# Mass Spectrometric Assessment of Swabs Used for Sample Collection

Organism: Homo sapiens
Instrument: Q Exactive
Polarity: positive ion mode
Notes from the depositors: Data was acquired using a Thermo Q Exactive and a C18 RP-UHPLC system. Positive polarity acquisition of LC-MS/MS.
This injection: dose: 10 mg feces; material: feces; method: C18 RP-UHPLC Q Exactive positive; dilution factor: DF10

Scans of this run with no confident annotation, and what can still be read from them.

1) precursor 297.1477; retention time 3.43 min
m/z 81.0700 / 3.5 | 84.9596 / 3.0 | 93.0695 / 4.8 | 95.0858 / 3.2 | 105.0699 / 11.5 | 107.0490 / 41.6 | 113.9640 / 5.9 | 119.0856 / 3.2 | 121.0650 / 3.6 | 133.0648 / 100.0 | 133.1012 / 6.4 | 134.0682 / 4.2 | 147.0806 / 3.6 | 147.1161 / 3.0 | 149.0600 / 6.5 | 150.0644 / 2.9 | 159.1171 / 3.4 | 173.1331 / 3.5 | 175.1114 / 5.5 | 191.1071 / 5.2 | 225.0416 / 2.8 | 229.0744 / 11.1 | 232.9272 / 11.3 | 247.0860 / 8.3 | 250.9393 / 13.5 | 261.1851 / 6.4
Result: Likely formula C19H20O3 ([M+H]+, ion C19H21O3+). (p = 0.84).
Peaks: m/z 93.0695 C7H9+; m/z 105.0699 C8H9+ (loss of C11H12O3); m/z 107.0490 C7H7O+ (loss of C12H14O2); m/z 133.0648 C9H9O+ (loss of C10H12O2); m/z 133.1012 C10H13+ (loss of C9H8O3); m/z 149.0600 C9H9O2+ (loss of C10H12O); m/z 175.1114 C12H15O+ (loss of C7H6O2); m/z 191.1071 C12H15O2+ (loss of C7H6O)

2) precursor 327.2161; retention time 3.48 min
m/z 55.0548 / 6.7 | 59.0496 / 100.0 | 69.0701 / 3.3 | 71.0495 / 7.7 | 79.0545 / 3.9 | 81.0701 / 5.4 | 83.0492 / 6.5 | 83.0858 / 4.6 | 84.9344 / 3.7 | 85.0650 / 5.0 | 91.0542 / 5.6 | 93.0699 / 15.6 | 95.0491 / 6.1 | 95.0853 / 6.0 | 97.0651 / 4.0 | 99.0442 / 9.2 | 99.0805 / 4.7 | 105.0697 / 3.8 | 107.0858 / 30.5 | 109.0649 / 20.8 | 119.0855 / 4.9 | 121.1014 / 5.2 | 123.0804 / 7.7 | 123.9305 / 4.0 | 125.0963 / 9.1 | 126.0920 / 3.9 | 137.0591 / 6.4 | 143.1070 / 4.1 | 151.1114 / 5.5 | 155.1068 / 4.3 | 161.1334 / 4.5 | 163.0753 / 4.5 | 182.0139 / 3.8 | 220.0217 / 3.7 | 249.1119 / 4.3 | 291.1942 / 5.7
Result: Likely formula C18H30O5 ([M+H]+, ion C18H31O5+). (p = 0.81).
Peaks: m/z 55.0548 C4H7+; m/z 59.0496 C3H7O+; m/z 71.0495 C4H7O+; m/z 81.0701 C6H9+; m/z 83.0492 C5H7O+; m/z 83.0858 C6H11+; m/z 85.0650 C5H9O+; m/z 91.0542 C7H7+; m/z 93.0699 C7H9+; m/z 95.0491 C6H7O+; m/z 95.0853 C7H11+; m/z 97.0651 C6H9O+; m/z 99.0442 C5H7O2+; m/z 99.0805 C6H11O+; m/z 107.0858 C8H11+; m/z 109.0649 C7H9O+; m/z 119.0855 C9H11+; m/z 121.1014 C9H13+; m/z 123.0804 C8H11O+; m/z 125.0963 C8H13O+; m/z 137.0591 C8H9O2+ (loss of C10H22O3); m/z 143.1070 C8H15O2+ (loss of C10H16O3); m/z 151.1114 C10H15O+ (loss of C8H16O4); m/z 155.1068 C9H15O2+ (loss of C9H16O3); m/z 161.1334 C12H17+ (loss of C6H14O5); m/z 163.0753 C10H11O2+ (loss of C8H20O3); m/z 291.1942 C18H27O3+ (loss of 2 H2O)

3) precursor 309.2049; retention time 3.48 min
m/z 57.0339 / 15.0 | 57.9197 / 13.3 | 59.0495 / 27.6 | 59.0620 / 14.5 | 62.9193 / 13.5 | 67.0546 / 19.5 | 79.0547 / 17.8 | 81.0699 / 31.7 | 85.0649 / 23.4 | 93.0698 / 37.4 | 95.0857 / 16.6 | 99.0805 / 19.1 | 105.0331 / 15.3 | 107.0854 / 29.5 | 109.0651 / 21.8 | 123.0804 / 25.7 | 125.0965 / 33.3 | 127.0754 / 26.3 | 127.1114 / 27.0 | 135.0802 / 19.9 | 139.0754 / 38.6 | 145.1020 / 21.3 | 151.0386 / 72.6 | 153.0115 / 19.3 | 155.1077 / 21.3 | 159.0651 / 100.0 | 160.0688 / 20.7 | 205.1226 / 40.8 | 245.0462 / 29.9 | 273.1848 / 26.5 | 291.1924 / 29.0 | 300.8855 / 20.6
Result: Best ion formula, uncertain: C18H29O4+. (p = 0.83).
Peaks: m/z 57.0339 C3H5O+; m/z 59.0495 C3H7O+; m/z 67.0546 C5H7+; m/z 79.0547 C6H7+; m/z 81.0699 C6H9+; m/z 85.0649 C5H9O+; m/z 93.0698 C7H9+; m/z 95.0857 C7H11+; m/z 99.0805 C6H11O+; m/z 105.0331 C7H5O+; m/z 107.0854 C8H11+; m/z 109.0651 C7H9O+; m/z 123.0804 C8H11O+ (loss of C10H18O3); m/z 125.0965 C8H13O+ (loss of C10H16O3); m/z 127.0754 C7H11O2+ (loss of C11H18O2); m/z 127.1114 C8H15O+ (loss of C10H14O3); m/z 135.0802 C9H11O+ (loss of C9H18O3); m/z 139.0754 C8H11O2+ (loss of C10H18O2); m/z 145.1020 C11H13+ (loss of C7H16O4); m/z 151.0386 C8H7O3+ (loss of C10H22O); m/z 159.0651 C7H11O4+ (loss of C11H18); m/z 205.1226 C13H17O2+ (loss of C5H12O2); m/z 273.1848 C18H25O2+ (loss of 2 H2O)

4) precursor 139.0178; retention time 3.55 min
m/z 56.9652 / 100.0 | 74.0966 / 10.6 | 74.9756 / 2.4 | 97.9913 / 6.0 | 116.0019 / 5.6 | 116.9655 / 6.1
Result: Reads as inorganic or metal-containing ion. (p = 0.80)

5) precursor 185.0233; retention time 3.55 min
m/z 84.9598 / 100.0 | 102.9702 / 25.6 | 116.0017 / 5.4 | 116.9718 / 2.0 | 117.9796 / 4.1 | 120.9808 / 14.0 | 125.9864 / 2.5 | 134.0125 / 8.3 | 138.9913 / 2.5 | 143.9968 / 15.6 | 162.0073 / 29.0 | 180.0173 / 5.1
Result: Likely calcium adduct ion: CaC5H9N2O3+. (p = 0.93)

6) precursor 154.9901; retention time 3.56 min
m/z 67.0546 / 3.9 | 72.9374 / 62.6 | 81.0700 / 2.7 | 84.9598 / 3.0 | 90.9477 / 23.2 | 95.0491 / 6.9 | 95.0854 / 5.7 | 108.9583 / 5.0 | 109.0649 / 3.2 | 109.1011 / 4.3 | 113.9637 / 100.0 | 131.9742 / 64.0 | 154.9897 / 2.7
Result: Reads as inorganic or metal-containing ion. (p = 0.80)

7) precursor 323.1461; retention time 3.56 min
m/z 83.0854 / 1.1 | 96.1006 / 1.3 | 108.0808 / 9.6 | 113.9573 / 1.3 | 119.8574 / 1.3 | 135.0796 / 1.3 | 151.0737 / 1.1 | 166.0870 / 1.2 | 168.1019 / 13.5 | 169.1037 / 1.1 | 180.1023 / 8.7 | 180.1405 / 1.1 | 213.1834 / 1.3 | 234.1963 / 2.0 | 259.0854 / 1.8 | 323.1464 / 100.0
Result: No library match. No formula scored well. Low-mass fragments fit 108.0808 C7H10N+, 83.0854 C6H11+.

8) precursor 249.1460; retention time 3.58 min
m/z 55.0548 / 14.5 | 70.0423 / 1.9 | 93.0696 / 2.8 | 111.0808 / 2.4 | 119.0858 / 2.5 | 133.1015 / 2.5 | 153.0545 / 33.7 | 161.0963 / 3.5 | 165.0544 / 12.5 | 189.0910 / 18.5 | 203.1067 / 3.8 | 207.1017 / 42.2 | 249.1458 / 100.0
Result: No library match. No formula scored well. Low-mass fragments fit 111.0808 C7H11O+, 93.0696 C7H9+, 55.0548 C4H7+.

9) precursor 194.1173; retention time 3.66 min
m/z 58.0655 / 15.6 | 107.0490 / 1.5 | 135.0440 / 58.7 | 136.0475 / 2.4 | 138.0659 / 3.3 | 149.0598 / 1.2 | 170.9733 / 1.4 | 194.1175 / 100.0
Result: Tentatively (4-carboxyphenyl)methyl-trimethylazanium, C[N+](C)(C)Cc1ccc(C(=O)O)cc1 or a related isomer (C11H16NO2, [M]+). (p = 0.52).
Peaks: m/z 58.0655 C3H8N+ (loss of C8H8O2); m/z 135.0440 C8H7O2+ (loss of C3H9N); m/z 194.1175 C11H16NO2+ precursor
Candidates for C11H16NO2 [M]+, with the chance of each: 48% (4-carboxyphenyl)methyl-trimethylazanium, C[N+](C)(C)Cc1ccc(C(=O)O)cc1; 6% (3-carboxyphenyl)methyl-trimethylazanium, C[N+](C)(C)Cc1cccc(C(=O)O)c1; 46% not listed

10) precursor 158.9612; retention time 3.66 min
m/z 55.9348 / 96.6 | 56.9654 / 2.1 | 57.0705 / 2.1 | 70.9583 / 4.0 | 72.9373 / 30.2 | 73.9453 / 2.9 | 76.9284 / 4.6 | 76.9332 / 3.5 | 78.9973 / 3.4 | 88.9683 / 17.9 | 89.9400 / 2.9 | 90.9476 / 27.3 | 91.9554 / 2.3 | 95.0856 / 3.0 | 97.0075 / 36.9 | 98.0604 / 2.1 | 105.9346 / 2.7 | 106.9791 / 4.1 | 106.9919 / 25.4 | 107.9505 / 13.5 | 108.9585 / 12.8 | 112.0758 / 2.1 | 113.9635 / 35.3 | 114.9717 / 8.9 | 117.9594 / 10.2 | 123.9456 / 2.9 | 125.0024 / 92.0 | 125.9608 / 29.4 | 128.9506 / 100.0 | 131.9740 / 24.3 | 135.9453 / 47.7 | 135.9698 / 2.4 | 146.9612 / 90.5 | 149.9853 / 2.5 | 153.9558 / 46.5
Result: Reads as inorganic or metal-containing ion. (p = 0.80)

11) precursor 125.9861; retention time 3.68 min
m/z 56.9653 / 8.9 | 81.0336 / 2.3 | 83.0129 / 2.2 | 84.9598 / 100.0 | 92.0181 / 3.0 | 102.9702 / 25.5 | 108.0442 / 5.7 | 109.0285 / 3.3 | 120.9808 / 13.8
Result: Likely calcium adduct ion: CaC3H4NO2+. (p = 0.65)

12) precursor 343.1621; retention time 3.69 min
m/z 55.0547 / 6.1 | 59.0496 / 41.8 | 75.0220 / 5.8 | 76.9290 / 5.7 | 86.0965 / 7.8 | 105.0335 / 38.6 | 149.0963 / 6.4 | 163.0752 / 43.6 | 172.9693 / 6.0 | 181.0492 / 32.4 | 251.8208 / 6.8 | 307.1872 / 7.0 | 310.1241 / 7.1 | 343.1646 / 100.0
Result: Likely formula C17H24N2O4 ([M+Na]+, ion C17H24N2NaO4+). This ion alone may not settle the call. (p = 0.86).
Peaks: m/z 55.0547 C4H7+; m/z 59.0496 C3H7O+; m/z 86.0965 C5H12N+; m/z 105.0335 C7H5O+; m/z 149.0963 C10H13O+ (loss of C7H11N2NaO3); m/z 163.0752 C10H11O2+ (loss of C7H13N2NaO2); m/z 181.0492 C9H9O4+ (loss of C8H15N2Na); m/z 343.1646 C17H24N2NaO4+ precursor

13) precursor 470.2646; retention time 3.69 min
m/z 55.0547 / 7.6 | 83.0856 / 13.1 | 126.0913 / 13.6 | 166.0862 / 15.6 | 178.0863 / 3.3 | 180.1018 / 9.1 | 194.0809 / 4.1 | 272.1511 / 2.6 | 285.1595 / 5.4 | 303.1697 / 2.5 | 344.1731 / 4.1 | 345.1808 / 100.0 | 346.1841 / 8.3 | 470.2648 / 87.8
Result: Best ion formula, uncertain: C26H36N3O5+. May be an in-source fragment. (p = 0.80).
Peaks: m/z 55.0547 C4H7+; m/z 83.0856 C6H11+; m/z 126.0913 C7H12NO+; m/z 166.0862 C9H12NO2+; m/z 180.1018 C10H14NO2+; m/z 194.0809 C10H12NO3+; m/z 285.1595 C17H21N2O2+ (loss of C9H15NO3); m/z 345.1808 C19H25N2O4+ (loss of C7H11NO); m/z 470.2648 C26H36N3O5+ precursor

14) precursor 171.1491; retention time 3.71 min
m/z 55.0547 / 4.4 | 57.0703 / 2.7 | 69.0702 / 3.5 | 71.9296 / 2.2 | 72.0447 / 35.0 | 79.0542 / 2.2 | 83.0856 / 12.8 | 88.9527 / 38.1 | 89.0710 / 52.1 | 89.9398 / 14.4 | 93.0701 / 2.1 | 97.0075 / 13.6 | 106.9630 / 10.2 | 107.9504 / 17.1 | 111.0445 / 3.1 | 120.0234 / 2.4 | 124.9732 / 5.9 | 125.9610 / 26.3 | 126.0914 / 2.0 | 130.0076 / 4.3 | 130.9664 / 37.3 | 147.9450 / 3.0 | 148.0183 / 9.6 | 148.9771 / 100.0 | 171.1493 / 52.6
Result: Best ion formula, uncertain: C9H19N2O+. Some main peaks are unassigned, so the spectrum may be mixed.

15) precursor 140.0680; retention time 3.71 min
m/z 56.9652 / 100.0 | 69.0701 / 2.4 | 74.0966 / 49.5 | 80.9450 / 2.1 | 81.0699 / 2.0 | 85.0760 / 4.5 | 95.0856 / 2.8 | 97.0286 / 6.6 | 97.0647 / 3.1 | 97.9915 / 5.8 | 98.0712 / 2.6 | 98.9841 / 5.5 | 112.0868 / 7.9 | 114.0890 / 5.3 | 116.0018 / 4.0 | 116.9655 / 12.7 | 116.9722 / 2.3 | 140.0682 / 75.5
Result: Best ion formula, uncertain: C5H11NNaO2+. The call may need more than this one scan. Some main peaks are unassigned, so the spectrum may be mixed.

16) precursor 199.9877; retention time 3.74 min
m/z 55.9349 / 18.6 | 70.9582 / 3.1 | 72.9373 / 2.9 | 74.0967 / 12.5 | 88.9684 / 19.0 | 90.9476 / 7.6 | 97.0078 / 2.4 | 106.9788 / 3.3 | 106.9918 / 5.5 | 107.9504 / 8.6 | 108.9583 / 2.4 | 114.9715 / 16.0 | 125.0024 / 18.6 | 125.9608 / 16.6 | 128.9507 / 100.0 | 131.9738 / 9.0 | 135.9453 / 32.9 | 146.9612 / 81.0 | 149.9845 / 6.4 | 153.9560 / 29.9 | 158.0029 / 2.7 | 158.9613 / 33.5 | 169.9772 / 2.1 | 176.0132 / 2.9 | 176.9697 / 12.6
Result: Reads as inorganic or metal-containing ion. (p = 0.80)
